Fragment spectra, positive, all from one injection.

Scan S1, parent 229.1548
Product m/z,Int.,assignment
58.0659,1.3,C3H8N+
60.0816,3.6,C3H10N+
70.0659,7.8,C4H8N+
72.0815,0.7,C4H10N+
86.0970,1.3,C5H12N+
96.0449,0.8,C5H6NO+
97.0289,0.8,C5H5O2+
113.9641,1.6,
114.0553,1.2,C5H8NO2+
116.9637,0.5,
124.0760,1.3,C7H10NO+
128.9510,0.9,
141.0006,1.6,
142.0864,13.9,C7H12NO2+ (loss of C4H9NO)
143.0897,1.2,
170.0814,0.8,C8H12NO3+ (loss of C3H9N)
229.1547,100.0,C11H21N2O3+ (precursor)
ID: [M]+ of C11H21N2O3; best candidate, uncertain: Tmap, CC(C(=O)N1CCCC1C(=O)[O-])[N+](C)(C)C. Confidence 0.69. Observed at 0.4 min.
Chance of each structure for C11H20N2O3 [M]+: 0.69 Tmap, CC(C(=O)N1CCCC1C(=O)[O-])[N+](C)(C)C; 0.31 not listed

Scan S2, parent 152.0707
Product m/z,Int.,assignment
59.0500,2.0,
95.0497,2.6,
100.0248,4.9,
101.0256,2.2,
102.0224,2.7,
105.0037,2.6,
107.9601,2.1,
110.0353,2.7,
110.0604,86.5,C6H8NO+ (loss of C2H2O)
111.0444,5.9,C6H7O2+ (loss of C2H3N)
111.0638,6.8,
111.9688,2.5,
122.0966,2.2,
125.0599,1.8,
128.0195,7.4,
129.0203,2.9,
130.0170,6.3,
130.9818,5.0,
134.0601,2.8,
152.0707,100.0,C8H10NO2+ (precursor)
ID: Likely Acetaminophen, CC(=O)Nc1ccc(O)cc1 or a close isomer (C8H9NO2, [M+H]+). Confidence 0.87. Observed at 0.5 min.
Chance of each structure for C8H9NO2 [M+H]+: 0.46 Acetaminophen, CC(=O)Nc1ccc(O)cc1; 0.54 not listed

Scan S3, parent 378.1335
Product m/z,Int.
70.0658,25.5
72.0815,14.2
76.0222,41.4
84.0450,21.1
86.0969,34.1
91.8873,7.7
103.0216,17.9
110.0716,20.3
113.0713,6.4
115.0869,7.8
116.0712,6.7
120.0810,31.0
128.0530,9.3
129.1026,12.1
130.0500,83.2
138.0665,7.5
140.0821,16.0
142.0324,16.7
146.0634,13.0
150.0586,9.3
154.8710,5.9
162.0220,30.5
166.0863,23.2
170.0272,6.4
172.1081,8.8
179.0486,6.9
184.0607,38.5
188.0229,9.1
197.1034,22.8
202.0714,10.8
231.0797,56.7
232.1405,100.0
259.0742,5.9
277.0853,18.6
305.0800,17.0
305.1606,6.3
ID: Fragments with one fitting formula: 172.1081 C7H14N3O2+, 140.0821 C6H10N3O+, 138.0665 C6H8N3O+, 130.0500 C5H8NO3+, 129.1026 C6H13N2O+, 120.0810 C8H10N+, 116.0712 C5H10NO2+, 115.0869 C5H11N2O+, 113.0713 C5H9N2O+, 110.0716 C5H8N3+, 86.0969 C5H12N+, 84.0450 C4H6NO+, 70.0658 C4H8N+. Often a marker: 120.0810 (phenylalanine immonium), 110.0716 (histidine immonium), 86.0969 (leucine or isoleucine immonium); isomers are possible. No confident formula. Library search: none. Observed at 0.5 min.

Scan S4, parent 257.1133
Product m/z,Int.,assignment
70.0658,9.5,C4H8N+
72.0815,3.6,
82.0658,5.3,C5H8N+
84.0450,6.7,C4H6NO+
84.0814,5.1,C5H10N+
86.0970,13.6,C5H12N+
96.0450,2.4,
97.0290,2.8,
98.0607,2.1,
102.0553,2.4,
104.1075,100.0,C5H14NO+
105.1108,3.2,
108.0448,13.0,C6H6NO+
116.0709,2.5,
125.0002,7.9,
125.0712,47.3,C6H9N2O+
126.0746,2.7,
127.0505,24.7,C5H7N2O2+
129.1025,2.1,
130.0503,3.3,
149.0239,2.6,
182.0457,2.4,
184.0734,6.9,
215.9123,5.6,
240.0869,16.3,C11H14NO5+ (loss of NH3)
257.1133,55.3,C11H17N2O5+ (precursor)
ID: [M+H]+ of C11H16N2O5; best candidate, uncertain: 1-(beta-Ribofuranosyl)-1,4-dihydronicotinamide, NC(=O)C1=CN(C2OC(CO)C(O)C2O)C=CC1. Confidence 0.61. Observed at 0.4 min.
Chance of each structure for C11H16N2O5 [M+H]+: 0.61 1-(beta-Ribofuranosyl)-1,4-dihydronicotinamide, NC(=O)C1=CN(C2OC(CO)C(O)C2O)C=CC1; 0.39 not listed

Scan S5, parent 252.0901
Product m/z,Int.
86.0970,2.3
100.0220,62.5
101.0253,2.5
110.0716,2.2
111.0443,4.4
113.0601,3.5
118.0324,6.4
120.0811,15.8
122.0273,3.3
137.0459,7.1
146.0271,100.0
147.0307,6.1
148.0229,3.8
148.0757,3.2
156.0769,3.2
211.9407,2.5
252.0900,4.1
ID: Ranked ion formulas (unconfirmed): C9H18NO5S+ (64% of fragment height). The first would be C9H17NO5S as [M+H]+. If C9H18NO5S+: fragment formulas: 146.0271 C5H8NO2S+, 120.0811 C8H10N+, 118.0324 C4H8NOS+, 111.0443 C6H7O2+, 100.0220 C4H6NS+. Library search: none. Observed at 0.4 min.

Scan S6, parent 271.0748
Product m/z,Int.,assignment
69.0342,4.1,C4H5O+
70.0658,21.1,C4H8N+
72.0814,2.8,
84.0814,28.0,C5H10N+
86.0970,5.3,C5H12N+
93.0341,3.6,
97.0289,6.3,C5H5O2+
98.9846,5.5,
111.0444,2.9,
116.0709,3.5,
127.0869,11.7,C6H11N2O+
134.0601,12.7,C8H8NO+
139.0390,4.3,C7H7O3+
140.9948,3.4,
141.1022,2.8,
149.0710,5.2,C8H9N2O+
150.0550,17.5,C8H8NO2+
152.0707,100.0,C8H10NO2+
153.0739,12.1,
155.0814,4.2,C7H11N2O2+
157.9901,9.9,
166.0738,4.3,
173.0118,3.7,
173.1286,14.5,
175.0867,7.4,C10H11N2O+ (loss of CH4O3S)
175.1191,3.5,
176.0947,23.9,C10H12N2O+•
201.1235,3.0,
203.9952,5.6,
209.0742,3.3,
217.9748,4.5,
219.0056,3.3,
219.0764,14.8,C11H11N2O3+ (loss of H4OS)
227.0848,20.4,C10H15N2O2S+ (loss of CO2)
237.0874,10.5,C11H13N2O4+ (loss of H2S)
271.0747,52.1,C11H15N2O4S+ (precursor)
ID: C11H15N2O4S+; most likely C11H14N2O4S as [M+H]+. No structure assigned. Confidence 0.77. Observed at 0.5 min.
Chance of each structure for C11H14N2O4S [M+H]+: 0.23 Cc1ncc(CO)c(C2NC(C(=O)O)CS2)c1O; 0.04 Cc1ncc(CO)c(C=NC(CS)C(=O)O)c1O (in silico); 0.73 not listed

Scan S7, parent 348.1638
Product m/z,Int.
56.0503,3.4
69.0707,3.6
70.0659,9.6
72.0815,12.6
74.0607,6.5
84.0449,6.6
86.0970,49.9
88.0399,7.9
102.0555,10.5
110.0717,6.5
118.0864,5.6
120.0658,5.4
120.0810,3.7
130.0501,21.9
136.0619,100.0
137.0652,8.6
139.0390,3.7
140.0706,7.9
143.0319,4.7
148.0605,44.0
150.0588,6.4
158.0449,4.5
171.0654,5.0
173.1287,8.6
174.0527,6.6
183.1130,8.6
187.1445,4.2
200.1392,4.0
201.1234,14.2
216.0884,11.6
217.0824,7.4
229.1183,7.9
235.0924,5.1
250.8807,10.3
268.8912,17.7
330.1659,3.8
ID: Fragments with one fitting formula: 173.1287 C8H17N2O2+, 171.0654 C8H11O4+, 140.0706 C7H10NO2+, 136.0619 C5H6N5+, 130.0501 C5H8NO3+, 120.0658 C4H10NO3+, 118.0864 C5H12NO2+, 110.0717 C5H8N3+, 102.0555 C4H8NO2+, 88.0399 C3H6NO2+, 86.0970 C5H12N+, 84.0449 C4H6NO+, 74.0607 C3H8NO+. Often a marker: 136.0619 (protonated adenine), 86.0970 (leucine or isoleucine immonium); isomers are possible. No confident formula. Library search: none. Observed at 0.5 min.

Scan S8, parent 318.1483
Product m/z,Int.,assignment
70.0658,100.0,C4H8N+
71.0694,3.4,
72.0816,3.0,
84.0449,4.2,C4H6NO+
85.0291,2.1,
86.0970,24.4,C5H12N+
99.0446,8.6,C5H7O2+
102.0554,29.5,C4H8NO2+
104.0533,17.1,C4H10NS+
109.0288,5.6,C6H5O2+
120.0810,16.0,C8H10N+
130.0500,5.0,C5H8NO3+
141.0547,11.9,C7H9O3+
143.1181,8.6,C7H15N2O+
144.0656,12.0,C6H10NO3+
148.0605,12.0,C5H10NO4+
153.1023,60.7,C8H13N2O+
154.1056,5.5,
157.1336,6.5,C8H17N2O+
172.0602,4.7,C7H10NO4+
173.0923,2.7,
181.0863,3.2,
185.1286,2.1,
197.1288,3.6,
201.1057,41.2,C9H17N2OS+
202.1090,5.2,
221.0954,13.7,C8H17N2O3S+ (loss of C5H7NO)
229.1006,17.8,C10H17N2O2S+ (loss of C3H7NO2)
271.9765,5.7,
318.1483,9.9,C13H24N3O4S+ (precursor)
ID: Tentatively Pro-Met-Ala, CSCCC(NC(=O)C1CCCN1)C(=O)NC(C)C(=O)O or a related isomer (C13H23N3O4S, [M+H]+). Confidence 0.62. Observed at 0.5 min.
Chance of each structure for C13H23N3O4S [M+H]+: 0.62 Pro-Met-Ala, CSCCC(NC(=O)C1CCCN1)C(=O)NC(C)C(=O)O; 0.38 not listed

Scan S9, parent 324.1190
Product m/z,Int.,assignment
60.0452,3.3,
70.0658,8.1,C4H8N+
84.0449,6.3,C4H6NO+
84.0813,3.5,
85.0289,3.6,
86.0969,3.5,
97.0287,4.8,C5H5O2+
104.1073,3.2,
110.0714,2.1,
112.0509,51.7,C4H6N3O+
113.0541,2.4,
115.0392,3.6,
117.0661,3.2,
129.1023,4.0,
136.0757,8.1,C8H10NO+
147.0476,3.3,
150.0661,4.4,C7H8N3O+
150.0773,2.3,
165.0547,5.3,C9H9O3+
182.0812,9.0,C9H12NO3+
184.0734,7.2,
192.0767,100.0,C9H10N3O2+
193.0803,8.7,
194.1037,32.6,
213.0155,3.0,
238.9407,2.3,
239.1017,2.4,
290.1054,6.5,
308.1165,3.0,
ID: C14H18N3O6+; most likely C14H17N3O6 as [M+H]+. No structure assigned. Confidence 0.89. Observed at 0.5 min.
Chance of each structure for C14H17N3O6 [M+H]+: 0.19 C#CCCC(=O)Nc1ccn(C2OC(CO)C(O)C2O)c(=O)n1 (in silico); 0.81 not listed

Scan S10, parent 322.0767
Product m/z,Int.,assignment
56.0503,4.1,C3H6N+
84.0450,66.5,C4H6NO+
84.0814,3.8,
85.0290,11.1,C4H5O2+
85.0484,4.0,
86.0970,92.6,C5H12N+
87.1004,6.8,
90.0378,18.8,
102.0554,19.8,C4H8NO2+
112.0509,43.0,
129.0185,4.6,C5H5O4+
130.0501,71.4,C5H8NO3+
131.0532,6.6,
132.1021,100.0,
133.1054,11.4,
138.0186,3.7,
148.0605,7.6,C5H10NO4+
156.0292,6.4,C6H6NO4+
156.0655,15.1,C7H10NO3+
166.0501,7.5,C8H8NO3+
172.0605,9.9,C7H10NO4+
173.0923,4.4,
174.0398,16.7,C6H8NO5+
176.0378,44.8,
184.0605,6.2,C8H10NO4+
190.0711,11.8,C7H12NO5+
193.0643,7.7,
194.0449,38.4,C9H8NO4+
195.0485,4.0,
212.0554,50.2,C9H10NO5+
222.0397,12.0,C10H8NO5+
240.0504,26.0,C10H10NO6+ (loss of CH6O4)
258.0608,25.0,C10H12NO7+ (loss of CH2O2 + H2O)
259.0642,4.1,
276.0712,12.5,C10H14NO8+ (loss of CH2O2)
286.0557,4.3,C11H12NO8+ (loss of 2 H2O)
ID: C11H16NO10+; most likely C11H15NO10 as [M+H]+. No structure assigned. Likely class: Carboxylic acids and derivatives. Confidence 1.00. Observed at 0.4 min.
Chance of each structure for C11H15NO10 [M+H]+: 0.41 O=C(O)CCC(NC(=O)CC(O)(CC(=O)O)C(=O)O)C(=O)O; 0.08 O=C(O)CCC(NC(=O)C(O)(CC(=O)O)CC(=O)O)C(=O)O; 0.51 not listed

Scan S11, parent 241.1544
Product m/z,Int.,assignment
57.0343,0.6,C3H5O+
58.0659,2.0,C3H8N+
69.0342,1.3,C4H5O+
70.0658,1.6,C4H8N+
81.0341,1.6,C5H5O+
82.0658,0.8,C5H8N+
84.0449,0.6,C4H6NO+
84.0814,2.0,C5H10N+
85.0290,2.7,C4H5O2+
86.0971,1.6,C5H12N+
97.0289,1.3,C5H5O2+
98.0969,0.6,C6H12N+
98.9847,11.9,
99.0446,1.8,C5H7O2+
109.0288,9.9,C6H5O2+
109.0765,0.8,C6H9N2+
110.0717,2.4,
113.9640,3.2,
127.0391,5.1,C6H7O3+
128.0708,1.6,C6H10NO2+
128.1073,1.2,C7H14NO+
130.0498,0.9,C5H8NO3+
131.9745,0.5,
136.0757,1.1,C8H10NO+
137.0791,1.0,
142.9484,0.5,
144.1021,0.6,C7H14NO2+ (loss of C5H7NO)
145.0498,0.6,
154.9418,0.8,
156.0769,2.3,
172.9526,1.3,
196.0970,2.8,C10H14NO3+ (loss of C2H7N)
218.0881,0.6,
241.1547,100.0,C12H21N2O3+ (precursor)
ID: Ion formula probably C12H21N2O3+. A better scan would help confirm this. Confidence 0.81. Observed at 0.4 min.

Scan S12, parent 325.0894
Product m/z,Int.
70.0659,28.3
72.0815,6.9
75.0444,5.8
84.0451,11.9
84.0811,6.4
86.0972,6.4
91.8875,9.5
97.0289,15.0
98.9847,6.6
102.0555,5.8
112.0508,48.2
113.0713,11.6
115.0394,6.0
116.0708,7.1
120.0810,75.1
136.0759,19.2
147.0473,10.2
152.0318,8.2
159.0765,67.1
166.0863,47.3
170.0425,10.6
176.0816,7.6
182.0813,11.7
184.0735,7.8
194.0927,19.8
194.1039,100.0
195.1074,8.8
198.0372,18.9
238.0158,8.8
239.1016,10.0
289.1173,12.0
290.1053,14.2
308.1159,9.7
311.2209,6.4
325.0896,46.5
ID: Fragments with one fitting formula: 159.0765 C6H11N2O3+, 136.0759 C8H10NO+, 120.0810 C8H10N+, 116.0708 C5H10NO2+, 115.0394 C5H7O3+, 113.0713 C5H9N2O+, 112.0508 C4H6N3O+, 102.0555 C4H8NO2+, 97.0289 C5H5O2+, 86.0972 C5H12N+, 84.0811 C5H10N+, 84.0451 C4H6NO+, 75.0444 C3H7O2+, 72.0815 C4H10N+. Often a marker: 136.0759 (tyrosine immonium), 120.0810 (phenylalanine immonium); isomers are possible. Ranked ion formulas (unconfirmed): C11H13N6O6+ (69% of fragment height). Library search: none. Observed at 0.5 min.

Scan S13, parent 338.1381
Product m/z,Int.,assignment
56.0503,13.0,C3H6N+
60.0452,20.1,C2H6NO+
70.0659,5.6,C4H8N+
74.0608,15.2,C3H8NO+
84.0449,7.0,C4H6NO+
86.0970,5.0,C5H12N+
91.8876,3.6,
98.0605,27.9,C5H8NO+
104.0533,29.0,C4H10NS+
110.0717,9.6,C5H8N3+
115.0870,4.3,C5H11N2O+
116.0710,100.0,C5H10NO2+
117.0743,7.2,
130.0501,4.4,C5H8NO3+
133.0319,24.8,C5H9O2S+
136.0868,5.5,C7H10N3+
143.0816,70.9,C6H11N2O2+
144.0848,4.5,
150.0584,77.9,C5H12NO2S+
151.0618,5.9,
161.0921,76.9,C6H13N2O3+
162.0952,4.1,
171.0766,8.8,C7H11N2O3+
189.0871,78.2,C7H13N2O4+
190.0534,7.5,C7H12NO3S+
190.0904,7.2,
192.0768,7.7,C9H10N3O2+
208.0718,5.0,C9H10N3O3+
209.1034,15.0,C8H17O6+
215.0850,5.2,C9H15N2O2S+
233.0955,3.3,
251.1065,13.2,C9H19N2O4S+ (loss of C3H5NO2)
261.0904,6.2,C10H17N2O4S+ (loss of C2H7NO2)
290.1166,3.9,
320.1272,14.3,
338.1378,3.4,C12H24N3O6S+ (precursor)
ID: Tentatively Ser-Thr-Met, CSCCC(NC(=O)C(NC(=O)C(N)CO)C(C)O)C(=O)O or a related isomer (C12H23N3O6S, [M+H]+). Confidence 0.52. Observed at 0.4 min.
Chance of each structure for C12H23N3O6S [M+H]+: 0.41 Ser-Thr-Met, CSCCC(NC(=O)C(NC(=O)C(N)CO)C(C)O)C(=O)O; 0.59 not listed

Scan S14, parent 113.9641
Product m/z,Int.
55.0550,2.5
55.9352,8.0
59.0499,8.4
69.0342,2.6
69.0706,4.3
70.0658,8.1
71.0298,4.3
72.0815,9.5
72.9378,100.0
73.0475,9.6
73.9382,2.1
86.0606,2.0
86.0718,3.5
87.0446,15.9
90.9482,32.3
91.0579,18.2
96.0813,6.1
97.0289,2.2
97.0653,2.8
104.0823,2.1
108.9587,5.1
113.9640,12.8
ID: Reads as iron adduct ion (FeC2H4NO+). Confidence 0.97. Observed at 0.5 min.

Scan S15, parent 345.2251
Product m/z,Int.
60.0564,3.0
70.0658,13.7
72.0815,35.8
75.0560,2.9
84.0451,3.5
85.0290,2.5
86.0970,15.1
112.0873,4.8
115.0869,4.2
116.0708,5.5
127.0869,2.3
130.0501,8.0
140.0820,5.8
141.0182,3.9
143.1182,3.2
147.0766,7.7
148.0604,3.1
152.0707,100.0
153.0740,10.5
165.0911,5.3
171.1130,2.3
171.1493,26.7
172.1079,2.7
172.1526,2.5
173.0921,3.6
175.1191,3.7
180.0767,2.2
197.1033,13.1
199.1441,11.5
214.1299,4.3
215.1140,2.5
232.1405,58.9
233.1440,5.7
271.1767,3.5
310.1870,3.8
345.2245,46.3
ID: Fragments with one fitting formula: 171.1493 C9H19N2O+, 152.0707 C8H10NO2+, 140.0820 C6H10N3O+, 130.0501 C5H8NO3+, 116.0708 C5H10NO2+, 86.0970 C5H12N+. Often a marker: 86.0970 (leucine or isoleucine immonium); isomers are possible. No confident formula. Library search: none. Observed at 0.4 min.

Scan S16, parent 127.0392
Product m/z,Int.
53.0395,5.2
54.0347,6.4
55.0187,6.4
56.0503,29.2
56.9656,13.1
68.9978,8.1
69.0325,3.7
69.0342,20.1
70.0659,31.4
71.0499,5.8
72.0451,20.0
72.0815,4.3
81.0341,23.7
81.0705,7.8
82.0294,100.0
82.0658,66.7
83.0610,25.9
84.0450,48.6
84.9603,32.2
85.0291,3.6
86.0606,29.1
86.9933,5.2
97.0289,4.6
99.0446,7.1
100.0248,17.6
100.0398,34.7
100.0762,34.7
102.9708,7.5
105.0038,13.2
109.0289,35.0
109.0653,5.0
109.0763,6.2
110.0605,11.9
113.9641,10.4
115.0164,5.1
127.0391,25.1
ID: Precursor loses H2O to 109.0289, CH2O2 to 81.0341. Fragments with one fitting formula: 109.0289 C6H5O2+, 99.0446 C5H7O2+, 82.0294 C4H4NO+, 81.0341 C5H5O+. No confident formula. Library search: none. Observed at 0.3 min.

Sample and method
Species: Homo sapiens
MS platform: Q Exactive
Study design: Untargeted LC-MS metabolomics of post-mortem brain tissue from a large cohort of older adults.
Material: brain tissue
Study: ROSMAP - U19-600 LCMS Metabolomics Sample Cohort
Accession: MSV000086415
